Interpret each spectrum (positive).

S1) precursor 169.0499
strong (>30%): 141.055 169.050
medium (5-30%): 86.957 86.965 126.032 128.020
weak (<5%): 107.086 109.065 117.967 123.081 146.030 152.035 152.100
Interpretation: Ion C8H9O4+, likely [M+H]+ of C8H8O4; structure open. Confidence 0.75. Eluted at 305 s.
Peaks: 141.055 = C7H9O3+ (loss of CO) | 169.050 = C8H9O4+ (precursor)
Possible structures for C8H8O4 [M+H]+ (probability): 3-methoxy-6-methylcyclohex-5-ene-1,2,4-trione, COC1C(=O)C=C(C)C(=O)C1=O 0.09 | 3-hydroxy-4-methoxy-6-oxocyclohexa-2,4-diene-1-carbaldehyde, COC1=CC(=O)C(C=O)C=C1O 0.03 | something else 0.88

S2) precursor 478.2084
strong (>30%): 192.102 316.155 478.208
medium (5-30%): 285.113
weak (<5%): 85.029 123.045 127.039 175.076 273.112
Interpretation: Tentatively COc1cc2c(cc1OC1OC(CO)C(O)C(O)C1O)C(Cc1ccc(O)c(O)c1)N(C)CC2 or a related isomer (C24H31NO9, [M+H]+). Likely class: Isoquinolines and derivatives. Confidence 0.53. Eluted at 306 s.
Peaks: 85.029 = C4H5O2+ | 123.045 = C7H7O2+ | 175.076 = C11H11O2+ | 192.102 = C11H14NO2+ | 273.112 = C16H17O4+ | 285.113 = C17H17O4+ | 316.155 = C18H22NO4+ | 478.208 = C24H32NO9+ (precursor)
Possible structures for C24H31NO9 [M+H]+ (probability): COc1cc2c(cc1OC1OC(CO)C(O)C(O)C1O)C(Cc1ccc(O)c(O)c1)N(C)CC2 0.07 | COc1cc2c(cc1O)C(Cc1ccc(OC3OC(CO)C(O)C(O)C3O)c(O)c1)N(C)CC2 (in silico) 0.05 | COc1cc2c(cc1O)CCN(C)C2Cc1ccc(OC2OC(CO)C(O)C(O)C2O)c(O)c1 (in silico) 0.04 | COc1cc2c(cc1O)C(Cc1ccc(O)c(OC3OC(CO)C(O)C(O)C3O)c1)N(C)CC2 (in silico) 0.03 | something else 0.81

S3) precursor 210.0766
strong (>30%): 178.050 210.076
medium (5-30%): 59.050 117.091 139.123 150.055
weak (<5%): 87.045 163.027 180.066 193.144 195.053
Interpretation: Tentative composition C10H12NO4+. Confidence 0.68. Eluted at 307 s.
Peaks: 59.050 = C3H7O+ | 150.055 = C8H8NO2+ (loss of C2H4O2) | 178.050 = C9H8NO3+ (loss of CH4O) | 180.066 = C9H10NO3+ (loss of CH2O) | 210.076 = C10H12NO4+ (precursor)

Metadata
Organism or sample type: Piper methysticum
Acquired on: Q Exactive
Study design: Leaf and stem tissues of five Piper species were profiled by untargeted mass spectrometry to chemotype them. Two cultivars of Piper methysticum are included. The design compares plant organs and species.
Sample metadata: strain: Honokane; material: stem
Project: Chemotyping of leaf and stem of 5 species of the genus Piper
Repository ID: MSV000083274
